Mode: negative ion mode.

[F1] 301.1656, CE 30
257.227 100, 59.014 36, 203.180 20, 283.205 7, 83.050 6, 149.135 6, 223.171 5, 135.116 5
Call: Ion formula C15H25O6-; adduct and structure open. This scan alone may not settle the call. The spectrum may be mixed. tR 3.7 min.

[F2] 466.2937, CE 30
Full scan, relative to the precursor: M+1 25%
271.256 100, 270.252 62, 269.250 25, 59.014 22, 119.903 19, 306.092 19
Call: Likely the lipid LPE 17:0 (C22H46NO7P, [M-H]-). tR 3.7 min.

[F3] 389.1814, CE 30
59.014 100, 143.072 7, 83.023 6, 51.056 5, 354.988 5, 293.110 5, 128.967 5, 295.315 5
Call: Tentative composition C18H29O9-. The spectrum may be mixed. tR 3.7 min.
Peak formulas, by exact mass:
- 143.072 = C7H11O3-
- 59.014 = C2H3O2-

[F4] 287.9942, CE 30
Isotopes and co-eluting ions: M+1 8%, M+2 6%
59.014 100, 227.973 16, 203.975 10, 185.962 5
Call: Tentative formulas, best first: C8H8N3O5P2- (65% of fragment height). If right, neutral C8H9N3O5P2, [M-H]-. If C8H8N3O5P2-: fragment formulas: 227.973 C6H4N3O3P2-, 59.014 C2H3O2-. Precursor loses C2H4O2 to 227.973. tR 3.7 min.

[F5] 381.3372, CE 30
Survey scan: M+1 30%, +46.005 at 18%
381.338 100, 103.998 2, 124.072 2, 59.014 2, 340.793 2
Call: Ion formula C24H45O3-; adduct and structure open. This scan alone may not settle the call. tR 3.7 min.

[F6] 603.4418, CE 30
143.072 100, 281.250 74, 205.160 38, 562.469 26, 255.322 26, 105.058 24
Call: Likely the lipid FA 20:5 (C20H30O2, [2M-H]-). Another ion of the same compound would help confirm this. The spectrum may be mixed. tR 3.7 min.
Peak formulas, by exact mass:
- 281.250 = C18H33O2-
- 205.160 = C14H21O-
- 143.072 = C7H11O3-

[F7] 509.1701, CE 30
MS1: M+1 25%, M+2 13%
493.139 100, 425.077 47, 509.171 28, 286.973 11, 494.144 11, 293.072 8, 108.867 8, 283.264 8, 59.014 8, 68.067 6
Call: Tentative formulas, best first: C21H35O10P2- (77% of fragment height). If right, neutral C21H36O10P2, [M-H]-. If C21H35O10P2-: fragment formulas: 493.139 C20H31O10P2-, 425.077 C15H23O10P2-, 293.072 C11H19O5P2-, 286.973 C6H9O9P2-, 283.264 C18H35O2-, 59.014 C2H3O2-. tR 3.7 min.

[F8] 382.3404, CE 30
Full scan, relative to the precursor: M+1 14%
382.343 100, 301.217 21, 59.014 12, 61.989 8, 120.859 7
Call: Tentative composition C24H45O3-. The selected precursor is its M+1 isotope peak. tR 3.7 min.

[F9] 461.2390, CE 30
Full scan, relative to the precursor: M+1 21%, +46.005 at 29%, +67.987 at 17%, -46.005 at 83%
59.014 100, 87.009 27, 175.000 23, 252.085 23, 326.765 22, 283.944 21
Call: Tentative composition C22H37O10-. tR 3.7 min.
Peak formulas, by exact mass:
- 87.009 = C3H3O3-
- 59.014 = C2H3O2-

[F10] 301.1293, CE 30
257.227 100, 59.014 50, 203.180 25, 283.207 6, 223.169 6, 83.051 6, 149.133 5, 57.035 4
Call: Tentative composition C14H21O7-. This scan alone may not settle the call. The spectrum may be mixed. tR 3.7 min.

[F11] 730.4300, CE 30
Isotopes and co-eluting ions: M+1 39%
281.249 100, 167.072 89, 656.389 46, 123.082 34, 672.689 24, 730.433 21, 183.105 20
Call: Tentative composition C37H65NO11P-. tR 3.7 min.
Peak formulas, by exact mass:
- 730.433 = precursor
- 281.249 = C18H33O2-
- 183.105 = C13H13N-•
- 167.072 = C9H11O3-
- 123.082 = C8H11O-

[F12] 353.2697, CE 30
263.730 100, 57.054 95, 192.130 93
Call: Tentative composition C21H37O4-. This scan alone may not settle the call. The spectrum may be mixed. tR 3.7 min.

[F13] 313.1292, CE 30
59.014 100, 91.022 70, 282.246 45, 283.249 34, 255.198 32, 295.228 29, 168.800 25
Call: Tentative composition C15H21O7-. This scan alone may not settle the call. The spectrum may be mixed. tR 3.7 min.

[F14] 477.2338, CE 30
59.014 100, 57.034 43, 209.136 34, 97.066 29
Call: Tentative composition C22H37O11-. The spectrum may be mixed. tR 3.7 min.
Peak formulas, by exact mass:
- 97.066 = C6H9O-
- 59.014 = C2H3O2-
- 57.034 = C3H5O-

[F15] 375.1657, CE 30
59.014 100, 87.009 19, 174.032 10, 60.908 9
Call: Tentative composition C17H27O9-. The spectrum may be mixed. tR 3.7 min.
Peak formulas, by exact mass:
- 87.009 = C3H3O3-
- 59.014 = C2H3O2-

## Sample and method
Acquired on: Thermo Orbitrap ID-X Tribrid
Study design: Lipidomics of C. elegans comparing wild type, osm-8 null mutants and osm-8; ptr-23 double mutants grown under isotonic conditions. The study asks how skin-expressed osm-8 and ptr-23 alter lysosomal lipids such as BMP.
Sample metadata: method: negative mode lipidomics, C18; run type: pooled QC; material: Worms; chromatography: Reversed phase; Thermo Accucore Vanquish C18+ UHPLC (100 x 2.1mm, 1.5um)
Study: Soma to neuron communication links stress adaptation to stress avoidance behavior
